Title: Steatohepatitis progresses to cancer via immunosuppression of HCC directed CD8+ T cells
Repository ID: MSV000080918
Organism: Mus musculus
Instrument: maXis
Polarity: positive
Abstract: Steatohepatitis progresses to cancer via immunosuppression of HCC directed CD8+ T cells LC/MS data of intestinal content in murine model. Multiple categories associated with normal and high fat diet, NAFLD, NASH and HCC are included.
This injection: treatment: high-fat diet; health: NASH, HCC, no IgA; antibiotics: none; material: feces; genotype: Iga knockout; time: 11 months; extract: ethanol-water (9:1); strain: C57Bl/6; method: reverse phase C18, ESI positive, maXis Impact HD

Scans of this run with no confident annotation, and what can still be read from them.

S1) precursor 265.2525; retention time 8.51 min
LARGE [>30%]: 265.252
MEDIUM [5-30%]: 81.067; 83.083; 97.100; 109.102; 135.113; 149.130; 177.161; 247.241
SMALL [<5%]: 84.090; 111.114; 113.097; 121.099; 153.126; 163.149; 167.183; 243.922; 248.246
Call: Ion formula C18H33O+; adduct and structure open.

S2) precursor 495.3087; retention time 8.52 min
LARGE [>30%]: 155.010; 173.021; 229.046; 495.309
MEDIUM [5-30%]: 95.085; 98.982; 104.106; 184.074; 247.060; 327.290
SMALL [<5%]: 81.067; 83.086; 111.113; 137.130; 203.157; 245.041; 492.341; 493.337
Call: Fragments with one fitting formula: 104.106 C5H14NO+, 95.085 C7H11+. No confident formula. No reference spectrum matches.

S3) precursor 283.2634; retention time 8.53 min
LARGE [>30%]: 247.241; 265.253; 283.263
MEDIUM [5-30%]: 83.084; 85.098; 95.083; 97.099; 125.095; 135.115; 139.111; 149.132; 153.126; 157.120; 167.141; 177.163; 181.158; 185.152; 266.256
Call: Ion formula C18H35O2+; adduct and structure open. This scan alone may not settle the call.

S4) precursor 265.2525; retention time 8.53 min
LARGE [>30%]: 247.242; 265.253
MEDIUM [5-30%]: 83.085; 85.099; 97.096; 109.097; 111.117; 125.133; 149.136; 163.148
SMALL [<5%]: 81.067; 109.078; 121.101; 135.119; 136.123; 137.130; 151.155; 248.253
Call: Fragments with one fitting formula: 125.133 C9H17+, 121.101 C9H13+, 111.117 C8H15+, 83.085 C6H11+. No confident formula. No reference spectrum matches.

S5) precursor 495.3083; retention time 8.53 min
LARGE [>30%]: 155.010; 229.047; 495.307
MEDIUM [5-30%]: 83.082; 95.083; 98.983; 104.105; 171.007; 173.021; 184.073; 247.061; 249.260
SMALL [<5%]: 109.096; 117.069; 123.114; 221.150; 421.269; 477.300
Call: Tentative composition C24H48O8P+. This scan alone may not settle the call. (p = 0.72).
Fragment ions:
495.307: C24H48O8P+ (precursor)
421.269: C21H42O6P+ (loss of C3H6O2)
173.021: C3H10O6P+
155.010: C3H8O5P+
98.983: H4O4P+

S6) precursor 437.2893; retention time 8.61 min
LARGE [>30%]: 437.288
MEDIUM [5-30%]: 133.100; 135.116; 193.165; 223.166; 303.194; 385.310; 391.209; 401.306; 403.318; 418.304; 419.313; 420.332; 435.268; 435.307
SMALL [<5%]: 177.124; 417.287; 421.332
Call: Fragments with one fitting formula: 135.116 C10H15+, 133.100 C10H13+. No confident formula. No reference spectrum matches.

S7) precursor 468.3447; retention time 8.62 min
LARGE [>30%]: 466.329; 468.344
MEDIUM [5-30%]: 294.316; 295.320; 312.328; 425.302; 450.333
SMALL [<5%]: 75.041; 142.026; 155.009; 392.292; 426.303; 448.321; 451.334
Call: Ion formula C23H51NO6P+; adduct and structure open. This scan alone may not settle the call.

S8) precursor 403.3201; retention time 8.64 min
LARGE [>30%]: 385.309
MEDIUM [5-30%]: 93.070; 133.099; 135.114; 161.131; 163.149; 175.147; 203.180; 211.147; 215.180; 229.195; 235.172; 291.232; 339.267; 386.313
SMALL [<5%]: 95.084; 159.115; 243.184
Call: Ion formula C26H43O3+; adduct and structure open. This scan alone may not settle the call. (p = 0.96).
Fragment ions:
385.309: C26H41O2+ (loss of H2O)
339.267: C24H35O+ (loss of C2H8O2)
211.147: C16H19+ (loss of C10H24O3)
175.147: C13H19+
161.131: C12H17+
159.115: C12H15+
95.084: C7H11+
93.070: C7H9+

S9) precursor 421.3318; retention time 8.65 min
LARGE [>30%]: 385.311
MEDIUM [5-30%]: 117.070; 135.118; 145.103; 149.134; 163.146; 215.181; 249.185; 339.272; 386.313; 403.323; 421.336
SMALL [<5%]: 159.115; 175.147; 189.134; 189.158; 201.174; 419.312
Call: Ion formula C26H45O4+; adduct and structure open. This scan alone may not settle the call.

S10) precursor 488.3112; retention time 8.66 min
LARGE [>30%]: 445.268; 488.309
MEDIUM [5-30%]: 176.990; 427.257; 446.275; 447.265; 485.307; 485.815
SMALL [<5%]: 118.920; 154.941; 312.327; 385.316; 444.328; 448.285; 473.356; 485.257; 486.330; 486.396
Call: Likely the lipid LPE O-18:1 (C23H48NO6P, [M+Na]+). (p = 0.75).
Fragment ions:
488.309: C23H48NNaO6P+ (precursor)
445.268: C21H43NaO6P+ (loss of C2H5N)
427.257: C21H41NaO5P+ (loss of C2H7NO)

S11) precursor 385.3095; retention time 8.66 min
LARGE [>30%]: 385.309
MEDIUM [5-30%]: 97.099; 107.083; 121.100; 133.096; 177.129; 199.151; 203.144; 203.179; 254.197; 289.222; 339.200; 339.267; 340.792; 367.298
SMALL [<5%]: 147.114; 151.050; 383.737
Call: Tentative composition C26H41O2+.

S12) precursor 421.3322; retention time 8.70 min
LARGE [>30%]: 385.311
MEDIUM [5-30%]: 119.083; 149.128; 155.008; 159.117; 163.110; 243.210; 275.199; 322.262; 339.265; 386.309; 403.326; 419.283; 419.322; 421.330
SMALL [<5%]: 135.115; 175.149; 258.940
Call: Ion formula C26H45O4+; adduct and structure open.

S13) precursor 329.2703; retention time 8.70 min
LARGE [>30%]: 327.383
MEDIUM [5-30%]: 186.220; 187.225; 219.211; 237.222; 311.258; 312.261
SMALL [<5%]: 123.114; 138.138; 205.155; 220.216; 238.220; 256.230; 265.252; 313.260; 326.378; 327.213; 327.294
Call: Ion formula C19H37O4+; adduct and structure open. This scan alone may not settle the call. Much of the strong signal is not assigned to this ion.

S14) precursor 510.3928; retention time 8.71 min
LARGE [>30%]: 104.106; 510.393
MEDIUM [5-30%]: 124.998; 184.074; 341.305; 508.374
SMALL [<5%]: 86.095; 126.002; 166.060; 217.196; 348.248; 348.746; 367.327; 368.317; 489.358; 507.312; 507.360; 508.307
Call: Fragments with one fitting formula: 104.106 C5H14NO+, 86.095 C5H12N+. No confident formula. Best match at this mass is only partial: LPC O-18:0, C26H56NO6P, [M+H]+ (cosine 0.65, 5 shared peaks).

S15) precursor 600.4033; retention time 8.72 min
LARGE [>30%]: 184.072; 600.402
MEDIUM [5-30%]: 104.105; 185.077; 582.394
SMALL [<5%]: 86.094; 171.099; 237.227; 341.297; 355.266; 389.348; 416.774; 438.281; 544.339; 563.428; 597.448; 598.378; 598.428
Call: Likely the lipid LPC 24:4 (C32H58NO7P, [M+H]+). (p = 0.80).
Fragment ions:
600.402: C32H59NO7P+ (precursor)
184.072: C5H15NO4P+

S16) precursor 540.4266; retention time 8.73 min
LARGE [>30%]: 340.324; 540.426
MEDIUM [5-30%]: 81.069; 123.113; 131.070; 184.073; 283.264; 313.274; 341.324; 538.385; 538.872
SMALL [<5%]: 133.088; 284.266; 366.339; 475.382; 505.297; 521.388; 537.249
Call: Tentative composition C31H58NO6+. This scan alone may not settle the call.

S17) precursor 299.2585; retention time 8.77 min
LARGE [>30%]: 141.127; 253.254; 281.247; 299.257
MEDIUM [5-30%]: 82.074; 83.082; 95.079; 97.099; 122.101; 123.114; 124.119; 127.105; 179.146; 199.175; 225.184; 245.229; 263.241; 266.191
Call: Ion formula C18H35O3+; adduct and structure open.

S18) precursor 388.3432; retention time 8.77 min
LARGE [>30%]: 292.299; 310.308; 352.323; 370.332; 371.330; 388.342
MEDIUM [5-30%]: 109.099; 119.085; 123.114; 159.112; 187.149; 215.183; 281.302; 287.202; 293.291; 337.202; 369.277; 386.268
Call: Tentative composition C22H46NO4+.

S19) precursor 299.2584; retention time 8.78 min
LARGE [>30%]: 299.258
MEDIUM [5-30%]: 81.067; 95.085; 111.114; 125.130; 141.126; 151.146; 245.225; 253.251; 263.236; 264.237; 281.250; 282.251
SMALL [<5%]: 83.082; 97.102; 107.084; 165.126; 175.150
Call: Mass differences fit 2 H2O to 263.236, CH2O2 to 253.251, 3 H2O to 245.225. Fragments with one fitting formula: 95.085 C7H11+. No confident formula. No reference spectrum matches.

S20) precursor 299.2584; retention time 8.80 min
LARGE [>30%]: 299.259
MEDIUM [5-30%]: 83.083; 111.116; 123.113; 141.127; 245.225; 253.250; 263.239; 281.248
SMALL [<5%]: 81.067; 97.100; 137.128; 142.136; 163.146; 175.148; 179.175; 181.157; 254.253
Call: Mass differences fit CH2O2 to 253.250, 3 H2O to 245.225. Fragments with one fitting formula: 141.127 C9H17O+, 111.116 C8H15+, 97.100 C7H13+. No confident formula. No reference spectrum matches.

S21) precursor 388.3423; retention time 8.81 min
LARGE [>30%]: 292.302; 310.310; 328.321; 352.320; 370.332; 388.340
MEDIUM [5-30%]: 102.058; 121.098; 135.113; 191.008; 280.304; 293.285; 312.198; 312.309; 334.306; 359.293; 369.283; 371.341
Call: Ion formula C22H46NO4+; adduct and structure open.

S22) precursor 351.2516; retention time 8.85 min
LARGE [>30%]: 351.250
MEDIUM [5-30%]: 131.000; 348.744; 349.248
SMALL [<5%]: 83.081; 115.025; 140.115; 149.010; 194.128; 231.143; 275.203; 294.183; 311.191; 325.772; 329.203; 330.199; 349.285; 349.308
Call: Tentative composition C19H36NaO4+. This ion alone may not settle the call.

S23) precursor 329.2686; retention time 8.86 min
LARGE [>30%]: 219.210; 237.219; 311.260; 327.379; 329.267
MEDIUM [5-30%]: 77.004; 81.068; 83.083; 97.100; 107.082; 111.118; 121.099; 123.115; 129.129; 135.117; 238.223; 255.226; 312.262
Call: Ion formula C19H37O4+; adduct and structure open. This scan alone may not settle the call.

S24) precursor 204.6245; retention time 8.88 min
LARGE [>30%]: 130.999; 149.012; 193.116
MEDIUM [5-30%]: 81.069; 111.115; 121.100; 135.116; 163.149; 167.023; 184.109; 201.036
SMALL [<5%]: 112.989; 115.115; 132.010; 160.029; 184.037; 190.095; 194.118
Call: No confident formula. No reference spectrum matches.

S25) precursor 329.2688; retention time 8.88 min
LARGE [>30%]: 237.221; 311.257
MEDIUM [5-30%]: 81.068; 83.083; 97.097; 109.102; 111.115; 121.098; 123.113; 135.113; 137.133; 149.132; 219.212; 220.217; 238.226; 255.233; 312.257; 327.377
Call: Ion formula C19H37O4+; adduct and structure open. This scan alone may not settle the call.
